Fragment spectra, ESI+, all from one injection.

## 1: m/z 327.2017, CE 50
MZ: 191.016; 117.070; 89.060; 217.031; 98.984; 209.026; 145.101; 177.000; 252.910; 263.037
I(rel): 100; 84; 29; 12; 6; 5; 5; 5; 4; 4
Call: Ion formula C14H31O8+; adduct and structure open. Class: Organooxygen compounds.
Fragment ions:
- 145.101 C11H13+
- 117.070 C9H9+
- 89.060 C4H9O2+

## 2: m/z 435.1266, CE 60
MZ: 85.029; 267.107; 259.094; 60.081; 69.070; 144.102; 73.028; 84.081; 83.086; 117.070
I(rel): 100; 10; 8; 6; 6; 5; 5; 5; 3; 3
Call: Tentative composition C19H24NaO10+. This scan alone may not settle the call.
Fragment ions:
- 267.107 C10H19O8+
- 259.094 C13H16NaO4+
- 85.029 C4H5O2+
- 73.028 C3H5O2+
- 69.070 C5H9+

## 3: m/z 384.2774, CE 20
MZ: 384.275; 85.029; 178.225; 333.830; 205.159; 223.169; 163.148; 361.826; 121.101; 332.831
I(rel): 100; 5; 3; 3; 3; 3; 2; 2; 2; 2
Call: Fragments with one fitting formula: 163.148 C12H19+, 121.101 C9H13+, 85.029 C4H5O2+.

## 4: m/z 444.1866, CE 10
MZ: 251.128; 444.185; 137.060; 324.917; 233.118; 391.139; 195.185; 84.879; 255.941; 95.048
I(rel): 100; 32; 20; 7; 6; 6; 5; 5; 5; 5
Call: Ion C20H30NO10+, likely [M+NH4]+ of C20H26O10; structure open. Class: Organooxygen compounds. This scan alone may not settle the call.
Fragment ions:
- 444.185 precursor
- 391.139 C20H23O8+
- 251.128 C14H19O4+
- 233.118 C14H17O3+
- 137.060 C8H9O2+

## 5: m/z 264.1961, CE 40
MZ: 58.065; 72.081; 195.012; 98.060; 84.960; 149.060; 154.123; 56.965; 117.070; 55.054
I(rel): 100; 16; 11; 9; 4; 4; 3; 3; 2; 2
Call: Tentatively Tramadol, COc1cccc(C2(O)CCCCC2CN(C)C)c1 or a related isomer (C16H25NO2, [M+H]+).
Fragment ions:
- 149.060 C9H9O2+
- 98.060 C5H8NO+
- 72.081 C4H10N+
- 58.065 C3H8N+
Chance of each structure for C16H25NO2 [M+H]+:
- Tramadol, COc1cccc(C2(O)CCCCC2CN(C)C)c1, p=0.32
- Desvenlafaxine, CN(C)CC(c1ccc(O)cc1)C1(O)CCCCC1, p=0.12
- CC1CCCC(CN(C)C)C1(O)c1cccc(O)c1, p=0.04
- none of these, p=0.52

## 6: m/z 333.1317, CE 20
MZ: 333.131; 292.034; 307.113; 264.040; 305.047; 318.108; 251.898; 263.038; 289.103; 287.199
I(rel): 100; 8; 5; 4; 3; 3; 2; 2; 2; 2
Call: Ion formula C16H22NaO6+; adduct and structure open. This scan alone may not settle the call.

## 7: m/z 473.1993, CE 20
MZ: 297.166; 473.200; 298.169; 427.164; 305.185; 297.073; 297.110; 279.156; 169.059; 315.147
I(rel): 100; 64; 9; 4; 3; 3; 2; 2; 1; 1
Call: Ion formula C20H34NaO11+; adduct and structure open. This scan alone may not settle the call.

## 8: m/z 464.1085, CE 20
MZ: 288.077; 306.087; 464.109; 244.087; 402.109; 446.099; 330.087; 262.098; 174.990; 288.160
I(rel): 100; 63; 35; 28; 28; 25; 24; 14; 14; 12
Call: Tentative composition C23H18N3O8+.
Fragment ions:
- 464.109 precursor
- 446.099 C23H16N3O7+
- 402.109 C22H16N3O5+
- 330.087 C19H12N3O3+
- 306.087 C17H12N3O3+
- 288.077 C17H10N3O2+
- 262.098 C16H12N3O+
- 244.087 C16H10N3+

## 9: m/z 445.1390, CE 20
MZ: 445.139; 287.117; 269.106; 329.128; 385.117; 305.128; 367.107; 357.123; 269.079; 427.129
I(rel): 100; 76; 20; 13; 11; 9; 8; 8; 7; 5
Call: Reads as metal adduct ion.

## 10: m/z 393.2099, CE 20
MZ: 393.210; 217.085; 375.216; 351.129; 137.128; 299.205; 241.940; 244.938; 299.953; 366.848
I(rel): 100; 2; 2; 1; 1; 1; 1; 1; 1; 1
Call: Ion formula C16H34NaO9+; adduct and structure open. Another ion of the same compound would help confirm this.

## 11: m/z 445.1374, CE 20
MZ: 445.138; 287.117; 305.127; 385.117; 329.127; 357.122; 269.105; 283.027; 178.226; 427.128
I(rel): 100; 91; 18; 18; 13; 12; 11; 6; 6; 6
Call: Reads as metal adduct ion.

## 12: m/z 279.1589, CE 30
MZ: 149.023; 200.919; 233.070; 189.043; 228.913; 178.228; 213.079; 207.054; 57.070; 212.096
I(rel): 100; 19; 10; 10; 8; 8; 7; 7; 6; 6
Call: Tentative composition C16H23O4+. Class: Benzene and substituted derivatives.
Fragment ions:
- 149.023 C8H5O3+
- 57.070 C4H9+

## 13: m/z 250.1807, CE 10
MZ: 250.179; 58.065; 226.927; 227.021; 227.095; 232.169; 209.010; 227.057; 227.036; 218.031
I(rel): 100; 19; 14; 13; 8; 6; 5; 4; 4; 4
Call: Tentatively N,O-Desmethyltramadol, CN(C)CC1CCCCC1(O)c1cccc(O)c1 or a related isomer (C15H23NO2, [M+H]+).

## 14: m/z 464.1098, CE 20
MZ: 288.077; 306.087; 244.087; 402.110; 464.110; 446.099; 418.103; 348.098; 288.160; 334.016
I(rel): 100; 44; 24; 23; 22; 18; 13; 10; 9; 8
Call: Tentative composition C23H18N3O8+.
Fragment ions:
- 464.110 precursor
- 446.099 C23H16N3O7+
- 418.103 C22H16N3O6+
- 402.110 C22H16N3O5+
- 348.098 C19H14N3O4+
- 306.087 C17H12N3O3+
- 288.077 C17H10N3O2+
- 244.087 C16H10N3+

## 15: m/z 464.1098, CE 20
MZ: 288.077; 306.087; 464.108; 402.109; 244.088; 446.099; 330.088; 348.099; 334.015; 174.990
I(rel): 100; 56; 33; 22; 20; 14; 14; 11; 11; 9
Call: Tentative composition C23H18N3O8+.
Fragment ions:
- 464.108 precursor
- 446.099 C23H16N3O7+
- 402.109 C22H16N3O5+
- 348.099 C19H14N3O4+
- 330.088 C19H12N3O3+
- 306.087 C17H12N3O3+
- 288.077 C17H10N3O2+
- 244.088 C16H10N3+

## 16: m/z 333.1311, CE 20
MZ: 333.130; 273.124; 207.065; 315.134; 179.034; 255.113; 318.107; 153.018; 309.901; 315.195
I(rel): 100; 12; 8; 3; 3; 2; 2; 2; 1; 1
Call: Ion C16H22NaO6+, likely [M+Na]+ of C16H22O6; structure open.

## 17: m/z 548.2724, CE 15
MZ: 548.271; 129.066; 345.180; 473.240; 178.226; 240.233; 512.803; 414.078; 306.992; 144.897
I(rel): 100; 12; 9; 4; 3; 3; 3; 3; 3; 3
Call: Mass differences fit C2H5NO2 to 473.240. Fragments with one fitting formula: 129.066 C5H9N2O2+.

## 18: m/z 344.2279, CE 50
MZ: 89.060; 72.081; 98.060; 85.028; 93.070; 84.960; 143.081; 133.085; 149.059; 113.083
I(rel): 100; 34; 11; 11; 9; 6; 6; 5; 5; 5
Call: Tentative composition C14H34NO8+. Class: Organooxygen compounds.
Fragment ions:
- 149.059 C9H9O2+
- 133.085 C6H13O3+
- 93.070 C7H9+
- 89.060 C4H9O2+
- 85.028 C4H5O2+

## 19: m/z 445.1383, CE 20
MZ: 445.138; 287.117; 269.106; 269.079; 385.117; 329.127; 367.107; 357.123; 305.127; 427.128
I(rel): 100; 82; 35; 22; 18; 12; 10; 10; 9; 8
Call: Reads as metal adduct ion.

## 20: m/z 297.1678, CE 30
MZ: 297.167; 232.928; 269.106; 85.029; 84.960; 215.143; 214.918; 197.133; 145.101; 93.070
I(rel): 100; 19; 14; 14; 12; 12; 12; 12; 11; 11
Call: Ion formula C14H26NaO5+; adduct and structure open. Possibly formed in the source.

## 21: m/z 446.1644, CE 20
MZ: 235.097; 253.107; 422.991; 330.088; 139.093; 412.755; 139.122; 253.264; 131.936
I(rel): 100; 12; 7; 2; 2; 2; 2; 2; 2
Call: Tentative composition C19H28NO11+.
Fragment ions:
- 253.107 C13H17O5+
- 235.097 C13H15O4+

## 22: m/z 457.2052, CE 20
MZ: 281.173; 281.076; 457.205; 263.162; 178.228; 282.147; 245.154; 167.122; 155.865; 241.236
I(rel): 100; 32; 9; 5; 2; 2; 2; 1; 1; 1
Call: Ion C20H34NaO10+, likely [M+Na]+ of C20H34O10; structure open. This scan alone may not settle the call.
Fragment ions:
- 457.205 precursor
- 281.173 C14H26NaO4+
- 263.162 C14H24NaO3+

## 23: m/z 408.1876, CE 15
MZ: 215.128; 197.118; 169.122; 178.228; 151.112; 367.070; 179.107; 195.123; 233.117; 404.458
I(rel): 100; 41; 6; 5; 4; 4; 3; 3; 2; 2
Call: Ion C17H30NO10+, likely [M+NH4]+ of C17H26O10; structure open.
Fragment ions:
- 215.128 C11H19O4+
- 197.118 C11H17O3+
- 169.122 C10H17O2+
- 151.112 C10H15O+

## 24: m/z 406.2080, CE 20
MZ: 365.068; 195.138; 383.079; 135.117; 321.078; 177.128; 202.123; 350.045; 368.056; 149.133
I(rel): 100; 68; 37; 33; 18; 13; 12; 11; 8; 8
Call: Fragments with one fitting formula: 149.133 C11H17+, 135.117 C10H15+.

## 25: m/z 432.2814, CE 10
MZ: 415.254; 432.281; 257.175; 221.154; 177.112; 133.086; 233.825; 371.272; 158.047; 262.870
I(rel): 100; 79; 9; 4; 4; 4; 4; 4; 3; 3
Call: Likely Nonaethylene glycol, OCCOCCOCCOCCOCCOCCOCCOCCOCCO (C18H38O10, [M+NH4]+). This scan alone may not settle the call.
Fragment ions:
- 432.281 precursor
- 415.254 C18H39O10+
- 221.154 C14H21O2+
Chance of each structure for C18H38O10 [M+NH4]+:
- Nonaethylene glycol, OCCOCCOCCOCCOCCOCCOCCOCCOCCO, p=0.70
- none of these, p=0.30

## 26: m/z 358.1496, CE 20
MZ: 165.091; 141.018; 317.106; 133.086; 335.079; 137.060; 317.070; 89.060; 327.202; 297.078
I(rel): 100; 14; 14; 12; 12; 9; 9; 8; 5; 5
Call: Ion C16H24NO8+, likely [M+NH4]+ of C16H20O8; structure open.
Fragment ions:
- 165.091 C10H13O2+
- 141.018 C6H5O4+
- 137.060 C8H9O2+
- 133.086 C6H13O3+
- 89.060 C4H9O2+

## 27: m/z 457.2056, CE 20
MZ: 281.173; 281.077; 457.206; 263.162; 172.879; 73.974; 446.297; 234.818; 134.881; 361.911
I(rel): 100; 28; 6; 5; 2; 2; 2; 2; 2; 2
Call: Ion C20H34NaO10+, likely [M+Na]+ of C20H34O10; structure open. This scan alone may not settle the call.
Fragment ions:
- 457.206 precursor
- 281.173 C14H26NaO4+
- 263.162 C14H24NaO3+

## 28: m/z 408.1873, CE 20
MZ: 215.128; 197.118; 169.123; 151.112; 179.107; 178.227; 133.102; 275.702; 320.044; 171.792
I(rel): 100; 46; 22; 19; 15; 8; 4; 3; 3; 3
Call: Ion C17H30NO10+, likely [M+NH4]+ of C17H26O10; structure open.
Fragment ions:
- 215.128 C11H19O4+
- 197.118 C11H17O3+
- 179.107 C11H15O2+
- 169.123 C10H17O2+
- 151.112 C10H15O+

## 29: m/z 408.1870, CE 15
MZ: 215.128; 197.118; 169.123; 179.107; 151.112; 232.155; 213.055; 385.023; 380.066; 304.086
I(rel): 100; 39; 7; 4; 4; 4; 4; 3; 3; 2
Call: Ion C17H30NO10+, likely [M+NH4]+ of C17H26O10; structure open.
Fragment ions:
- 215.128 C11H19O4+
- 197.118 C11H17O3+
- 179.107 C11H15O2+
- 169.123 C10H17O2+

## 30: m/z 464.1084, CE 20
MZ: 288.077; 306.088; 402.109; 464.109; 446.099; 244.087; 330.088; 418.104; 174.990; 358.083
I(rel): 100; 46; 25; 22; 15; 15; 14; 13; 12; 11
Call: Tentative composition C23H18N3O8+.
Fragment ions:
- 464.109 precursor
- 446.099 C23H16N3O7+
- 418.104 C22H16N3O6+
- 402.109 C22H16N3O5+
- 358.083 C20H12N3O4+
- 330.088 C19H12N3O3+
- 306.088 C17H12N3O3+
- 288.077 C17H10N3O2+
- 244.087 C16H10N3+

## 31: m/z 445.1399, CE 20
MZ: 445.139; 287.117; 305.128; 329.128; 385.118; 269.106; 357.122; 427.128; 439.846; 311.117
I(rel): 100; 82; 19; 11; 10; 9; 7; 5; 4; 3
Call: Reads as metal adduct ion.

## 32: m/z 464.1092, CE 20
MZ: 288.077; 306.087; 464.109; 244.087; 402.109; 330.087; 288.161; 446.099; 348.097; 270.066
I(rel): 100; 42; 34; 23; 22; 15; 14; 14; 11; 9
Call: Tentative composition C23H18N3O8+.
Fragment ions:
- 464.109 precursor
- 446.099 C23H16N3O7+
- 402.109 C22H16N3O5+
- 330.087 C19H12N3O3+
- 306.087 C17H12N3O3+
- 288.077 C17H10N3O2+
- 244.087 C16H10N3+

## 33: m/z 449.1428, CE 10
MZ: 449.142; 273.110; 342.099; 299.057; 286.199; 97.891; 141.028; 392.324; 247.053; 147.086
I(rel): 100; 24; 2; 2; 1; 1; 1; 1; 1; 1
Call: Tentative composition C20H26NaO10+. Class: Organooxygen compounds. This scan alone may not settle the call.
Fragment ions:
- 449.142 precursor
- 273.110 C14H18NaO4+

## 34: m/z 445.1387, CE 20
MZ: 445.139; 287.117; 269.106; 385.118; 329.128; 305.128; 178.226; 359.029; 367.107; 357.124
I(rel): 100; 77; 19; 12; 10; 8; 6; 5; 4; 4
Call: Reads as metal adduct ion.

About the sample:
Study organism: Homo sapiens
Study: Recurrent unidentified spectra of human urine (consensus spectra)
